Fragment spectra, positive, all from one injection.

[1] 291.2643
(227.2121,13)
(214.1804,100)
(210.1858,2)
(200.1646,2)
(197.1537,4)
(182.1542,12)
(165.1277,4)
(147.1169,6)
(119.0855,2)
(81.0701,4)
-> Best ion formula, uncertain: C15H35N2O3+. This ion alone may not settle the call. Eluted at 7.7 min.
Fragment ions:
227.2121 C13H27N2O+ loss of C2H8O2
214.1804 C12H24NO2+ loss of C3H11NO
147.1169 C11H15+

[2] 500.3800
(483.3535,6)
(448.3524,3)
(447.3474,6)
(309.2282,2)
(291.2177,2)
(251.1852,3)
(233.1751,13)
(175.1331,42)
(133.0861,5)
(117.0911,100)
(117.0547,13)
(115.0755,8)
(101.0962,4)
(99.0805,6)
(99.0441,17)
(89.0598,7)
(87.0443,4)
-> [M+NH4]+ of C24H50O9, probably PPG (8), CC(O)COC(C)COC(C)COC(C)COC(C)COC(C)COC(C)COC(C)CO. Likely class: Organooxygen compounds. Eluted at 7.7 min.
Ranked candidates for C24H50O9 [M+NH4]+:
PPG (8), CC(O)COC(C)COC(C)COC(C)COC(C)COC(C)COC(C)COC(C)CO: 0.75
OCCCOCCCOCCCOCCCOCCCOCCCOCCCOCCCO: 0.05
CC(O)COC(C)COC(C)COC(C)COCC(C)OCC(C)OCC(C)OCC(C)O: 0.04
not listed: 0.16
Fragment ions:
483.3535 C24H51O9+ loss of NH3
233.1751 C12H25O4+
175.1331 C9H19O3+
117.0911 C6H13O2+
117.0547 C5H9O3+
115.0755 C6H11O2+
99.0805 C6H11O+
99.0441 C5H7O2+
89.0598 C4H9O2+

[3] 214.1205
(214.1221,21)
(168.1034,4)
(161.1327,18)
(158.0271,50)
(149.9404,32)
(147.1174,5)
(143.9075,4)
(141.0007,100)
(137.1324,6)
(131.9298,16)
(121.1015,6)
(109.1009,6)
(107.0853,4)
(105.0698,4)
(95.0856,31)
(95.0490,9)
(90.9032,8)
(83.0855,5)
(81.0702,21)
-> Composition C12H17NNaO+; not identified further. This ion alone may not settle the call. Eluted at 7.8 min.

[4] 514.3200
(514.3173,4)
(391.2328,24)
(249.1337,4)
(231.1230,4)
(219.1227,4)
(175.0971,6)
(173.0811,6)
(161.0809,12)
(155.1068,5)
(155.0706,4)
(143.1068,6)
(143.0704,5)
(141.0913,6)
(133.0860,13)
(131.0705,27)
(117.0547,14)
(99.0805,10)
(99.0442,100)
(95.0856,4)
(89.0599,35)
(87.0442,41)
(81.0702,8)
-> Candidate ion formulas, none certain: C27H48NO6S+ (score 0.86, explains 93%). The first would be C27H47NO6S as [M+H]+. Under C27H48NO6S+: fragments: 219.1227 C10H19O5+, 175.0971 C8H15O4+, 173.0811 C8H13O4+, 161.0809 C7H13O4+, 155.1068 C9H15O2+, 155.0706 C8H11O3+, 143.1068 C8H15O2+, 143.0704 C7H11O3+, 141.0913 C8H13O2+, 131.0705 C6H11O3+, 117.0547 C5H9O3+, 99.0805 C6H11O+, 99.0442 C5H7O2+, 87.0442 C4H7O2+, 81.0702 C6H9+. Eluted at 7.9 min.

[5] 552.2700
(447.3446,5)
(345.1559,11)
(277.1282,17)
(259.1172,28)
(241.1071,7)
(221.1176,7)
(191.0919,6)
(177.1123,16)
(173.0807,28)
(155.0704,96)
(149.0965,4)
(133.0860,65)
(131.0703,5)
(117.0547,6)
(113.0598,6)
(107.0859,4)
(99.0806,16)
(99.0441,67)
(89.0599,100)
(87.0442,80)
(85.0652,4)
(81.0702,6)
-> By mass alone: 155.0704 C8H11O3+, 131.0703 C6H11O3+, 117.0547 C5H9O3+, 113.0598 C6H9O2+, 99.0806 C6H11O+, 99.0441 C5H7O2+, 89.0599 C4H9O2+, 87.0442 C4H7O2+, 81.0702 C6H9+. Eluted at 8.1 min.

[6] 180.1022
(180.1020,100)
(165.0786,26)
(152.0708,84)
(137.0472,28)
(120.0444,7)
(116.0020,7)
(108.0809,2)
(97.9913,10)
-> Tentatively ethyl 4-(methylamino)benzoate, CCOC(=O)c1ccc(NC)cc1 (C10H13NO2, [M+H]+). Likely class: Benzene and substituted derivatives. Eluted at 8.1 min.
Ranked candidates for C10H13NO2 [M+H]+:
ethyl 4-(methylamino)benzoate, CCOC(=O)c1ccc(NC)cc1: 0.54
not listed: 0.46
Fragment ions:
180.1020 C10H14NO2+ (precursor)
165.0786 C9H11NO2+•
152.0708 C8H10NO2+ loss of C2H4
137.0472 C7H7NO2+•
120.0444 C7H6NO+ loss of C3H8O

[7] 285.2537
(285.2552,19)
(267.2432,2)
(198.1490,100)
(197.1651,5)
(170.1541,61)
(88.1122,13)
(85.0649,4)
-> Tentatively N,N'-dipentylhexanediamide, CCCCCNC(=O)CCCCC(=O)NCCCCC (C16H32N2O2, [M+H]+). Eluted at 8.1 min.
Ranked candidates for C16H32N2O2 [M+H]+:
N,N'-dipentylhexanediamide, CCCCCNC(=O)CCCCC(=O)NCCCCC: 0.59
N,N'-bis(3-methylbutyl)hexanediamide, CC(C)CCNC(=O)CCCCC(=O)NCCC(C)C: 0.06
not listed: 0.35
Fragment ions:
285.2552 C16H33N2O2+ (precursor)
198.1490 C11H20NO2+ loss of C5H13N
197.1651 C11H21N2O+ loss of C5H12O
170.1541 C10H20NO+
88.1122 C5H14N+

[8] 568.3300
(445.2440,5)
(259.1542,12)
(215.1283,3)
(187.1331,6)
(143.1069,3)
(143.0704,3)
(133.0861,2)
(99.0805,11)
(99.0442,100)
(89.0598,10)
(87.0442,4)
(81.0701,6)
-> By mass alone: 99.0805 C6H11O+, 99.0442 C5H7O2+, 89.0598 C4H9O2+, 81.0701 C6H9+. Candidate ion formulas, none certain: C30H50NO7S+ (score 0.14, explains 94%). Eluted at 8.2 min.

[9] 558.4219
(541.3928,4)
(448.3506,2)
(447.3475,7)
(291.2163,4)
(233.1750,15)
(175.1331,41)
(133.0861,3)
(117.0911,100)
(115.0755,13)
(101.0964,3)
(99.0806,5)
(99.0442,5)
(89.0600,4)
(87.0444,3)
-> Tentatively PPG (9), CC(O)COC(C)COC(C)COC(C)COC(C)COC(C)COC(C)COC(C)COC(C)CO (C27H56O10, [M+NH4]+). Eluted at 8.4 min.
Ranked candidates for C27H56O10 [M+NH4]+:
PPG (9), CC(O)COC(C)COC(C)COC(C)COC(C)COC(C)COC(C)COC(C)COC(C)CO: 0.67
not listed: 0.33
Fragment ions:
233.1750 C12H25O4+
175.1331 C9H19O3+
117.0911 C6H13O2+
115.0755 C6H11O2+
99.0806 C6H11O+
99.0442 C5H7O2+
89.0600 C4H9O2+

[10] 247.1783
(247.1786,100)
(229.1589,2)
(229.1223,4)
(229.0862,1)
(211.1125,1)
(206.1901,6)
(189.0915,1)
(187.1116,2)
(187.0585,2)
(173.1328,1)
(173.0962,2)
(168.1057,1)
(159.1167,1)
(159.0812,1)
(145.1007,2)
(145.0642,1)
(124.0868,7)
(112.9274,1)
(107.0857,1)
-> Composition C13H24N2NaO+; not identified further. This ion alone may not settle the call. Eluted at 8.5 min.

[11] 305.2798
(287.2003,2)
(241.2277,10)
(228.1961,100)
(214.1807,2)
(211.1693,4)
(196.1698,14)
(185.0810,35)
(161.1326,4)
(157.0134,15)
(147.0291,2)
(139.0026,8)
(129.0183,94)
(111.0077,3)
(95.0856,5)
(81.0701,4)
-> No annotation. Eluted at 8.6 min.

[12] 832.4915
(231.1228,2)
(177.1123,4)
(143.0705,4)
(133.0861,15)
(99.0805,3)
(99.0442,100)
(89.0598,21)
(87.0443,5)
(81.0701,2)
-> Likely formula C38H70O18 ([M+NH4]+, ion C38H74NO18+). Eluted at 8.6 min.
Fragment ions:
99.0442 C5H7O2+
89.0598 C4H9O2+
87.0443 C4H7O2+

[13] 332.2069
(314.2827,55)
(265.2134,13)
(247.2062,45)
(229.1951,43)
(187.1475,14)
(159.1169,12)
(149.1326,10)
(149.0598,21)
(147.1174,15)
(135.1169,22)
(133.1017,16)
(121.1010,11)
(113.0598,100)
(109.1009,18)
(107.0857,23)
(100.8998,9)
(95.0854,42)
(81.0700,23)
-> Likely formula C16H26O6 ([M+NH4]+, ion C16H30NO6+). This scan alone may not settle the call. Eluted at 8.6 min.
Fragment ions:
187.1475 C14H19+
159.1169 C12H15+
149.1326 C11H17+
149.0598 C9H9O2+
147.1174 C11H15+
135.1169 C10H15+
121.1010 C9H13+
113.0598 C6H9O2+
109.1009 C8H13+
107.0857 C8H11+
95.0854 C7H11+
81.0700 C6H9+

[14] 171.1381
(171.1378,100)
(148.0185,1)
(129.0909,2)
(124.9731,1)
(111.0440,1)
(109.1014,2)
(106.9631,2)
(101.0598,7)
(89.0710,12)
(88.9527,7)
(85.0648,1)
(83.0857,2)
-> Likely formula C10H18O2 ([M+H]+, ion C10H19O2+). Eluted at 8.8 min.

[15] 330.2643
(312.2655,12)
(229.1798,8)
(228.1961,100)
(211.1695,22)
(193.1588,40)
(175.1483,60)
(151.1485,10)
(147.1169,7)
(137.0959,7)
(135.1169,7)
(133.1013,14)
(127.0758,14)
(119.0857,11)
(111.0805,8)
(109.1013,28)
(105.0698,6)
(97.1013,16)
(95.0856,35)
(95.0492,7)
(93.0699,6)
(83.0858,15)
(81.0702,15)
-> Best ion formula, uncertain: C18H36NO4+. Eluted at 8.9 min.
Fragment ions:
229.1798 C13H25O3+
228.1961 C13H26NO2+
211.1695 C13H23O2+
175.1483 C13H19+
151.1485 C11H19+
147.1169 C11H15+
137.0959 C9H13O+
135.1169 C10H15+
127.0758 C7H11O2+
119.0857 C9H11+
111.0805 C7H11O+
109.1013 C8H13+
105.0698 C8H9+
97.1013 C7H13+
95.0856 C7H11+
95.0492 C6H7O+
93.0699 C7H9+
83.0858 C6H11+
81.0702 C6H9+

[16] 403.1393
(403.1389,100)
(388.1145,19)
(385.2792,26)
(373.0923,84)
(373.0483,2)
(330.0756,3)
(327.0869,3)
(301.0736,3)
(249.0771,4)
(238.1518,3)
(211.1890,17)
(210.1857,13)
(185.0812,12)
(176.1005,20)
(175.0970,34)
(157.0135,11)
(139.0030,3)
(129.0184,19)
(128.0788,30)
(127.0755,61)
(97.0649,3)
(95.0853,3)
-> Likely formula C21H22O8 ([M+H]+, ion C21H23O8+). Eluted at 8.9 min.
Ranked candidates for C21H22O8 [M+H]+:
Hexamethylquercetagetin, COc1ccc(-c2oc3cc(OC)c(OC)c(OC)c3c(=O)c2OC)cc1OC: 0.15
COc1ccc(OC)c(-c2cc(=O)c3c(OC)c(OC)c(OC)c(OC)c3o2)c1: 0.05
Nobiletin, COc1ccc(-c2cc(=O)c3c(OC)c(OC)c(OC)c(OC)c3o2)cc1OC: 0.05
not listed: 0.75
Fragment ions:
403.1389 C21H23O8+ (precursor)
388.1145 C20H20O8+•
373.0923 C19H17O8+ loss of C2H6
185.0812 C9H13O4+
175.0970 C8H15O4+
157.0135 C6H5O5+
129.0184 C5H5O4+
127.0755 C7H11O2+
95.0853 C7H11+

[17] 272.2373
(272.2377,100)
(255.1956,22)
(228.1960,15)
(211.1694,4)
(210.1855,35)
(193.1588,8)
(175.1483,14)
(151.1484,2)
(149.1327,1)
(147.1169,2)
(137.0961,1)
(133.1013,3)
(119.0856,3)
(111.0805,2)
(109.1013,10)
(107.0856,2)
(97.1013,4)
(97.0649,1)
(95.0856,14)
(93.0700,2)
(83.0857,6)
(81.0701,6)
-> By mass alone: 151.1484 C11H19+, 147.1169 C11H15+, 119.0856 C9H11+, 109.1013 C8H13+, 97.1013 C7H13+, 95.0856 C7H11+, 93.0700 C7H9+, 83.0857 C6H11+, 81.0701 C6H9+. Eluted at 9.1 min.

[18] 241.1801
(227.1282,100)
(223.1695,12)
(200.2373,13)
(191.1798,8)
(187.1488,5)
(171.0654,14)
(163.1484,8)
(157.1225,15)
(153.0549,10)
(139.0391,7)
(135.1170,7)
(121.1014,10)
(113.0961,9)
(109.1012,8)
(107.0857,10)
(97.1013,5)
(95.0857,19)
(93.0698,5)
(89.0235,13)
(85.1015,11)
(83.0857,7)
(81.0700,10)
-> Composition C14H25O3+; not identified further. Eluted at 9.1 min.

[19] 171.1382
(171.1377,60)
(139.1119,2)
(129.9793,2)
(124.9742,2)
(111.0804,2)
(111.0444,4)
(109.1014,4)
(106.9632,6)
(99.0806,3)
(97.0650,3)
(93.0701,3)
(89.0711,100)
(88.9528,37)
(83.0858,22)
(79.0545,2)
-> Likely formula C10H18O2 ([M+H]+, ion C10H19O2+). Eluted at 9.1 min.

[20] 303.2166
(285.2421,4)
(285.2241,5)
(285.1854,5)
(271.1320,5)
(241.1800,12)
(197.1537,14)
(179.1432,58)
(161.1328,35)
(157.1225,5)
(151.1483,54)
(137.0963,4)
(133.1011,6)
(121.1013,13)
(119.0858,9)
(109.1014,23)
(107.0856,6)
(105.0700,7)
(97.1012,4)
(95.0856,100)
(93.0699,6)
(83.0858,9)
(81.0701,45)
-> Best ion formula, uncertain: C16H31O5+. Eluted at 9.2 min.
Fragment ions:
241.1800 C14H25O3+ loss of C2H6O2
197.1537 C12H21O2+
161.1328 C12H17+
157.1225 C9H17O2+
151.1483 C11H19+
137.0963 C9H13O+
121.1013 C9H13+
119.0858 C9H11+
109.1014 C8H13+
107.0856 C8H11+
105.0700 C8H9+
97.1012 C7H13+
95.0856 C7H11+
93.0699 C7H9+
83.0858 C6H11+
81.0701 C6H9+

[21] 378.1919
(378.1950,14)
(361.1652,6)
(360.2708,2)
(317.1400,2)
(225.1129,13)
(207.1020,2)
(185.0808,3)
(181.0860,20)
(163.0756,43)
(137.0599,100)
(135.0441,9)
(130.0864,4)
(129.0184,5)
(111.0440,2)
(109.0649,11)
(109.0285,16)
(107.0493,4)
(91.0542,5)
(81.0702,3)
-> Tentatively Dibenzo-18-crown-6, c1ccc2c(c1)OCCOCCOc1ccccc1OCCOCCO2 (C20H24O6, [M+NH4]+). Eluted at 9.2 min.
Ranked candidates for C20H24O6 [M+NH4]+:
Dibenzo-18-crown-6, c1ccc2c(c1)OCCOCCOc1ccccc1OCCOCCO2: 0.69
c1ccc2c(c1)OCCOCCOCCOc1ccccc1OCCO2: 0.07
not listed: 0.24
Fragment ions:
378.1950 C20H28NO6+ (precursor)
361.1652 C20H25O6+ loss of NH3
225.1129 C12H17O4+
181.0860 C10H13O3+
163.0756 C10H11O2+
137.0599 C8H9O2+
135.0441 C8H7O2+
129.0184 C5H5O4+
109.0649 C7H9O+
109.0285 C6H5O2+
107.0493 C7H7O+
91.0542 C7H7+

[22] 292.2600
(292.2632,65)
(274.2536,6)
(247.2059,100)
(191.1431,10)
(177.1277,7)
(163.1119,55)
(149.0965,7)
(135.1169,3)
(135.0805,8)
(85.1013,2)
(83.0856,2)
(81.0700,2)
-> Unknown. Eluted at 9.2 min.

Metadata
Source given for the study: environmental samples
MS platform: Q Exactive
Material: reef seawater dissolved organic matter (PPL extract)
Extract: solid-phase extraction (PPL)
Setting: coral reef, Moorea
Dataset: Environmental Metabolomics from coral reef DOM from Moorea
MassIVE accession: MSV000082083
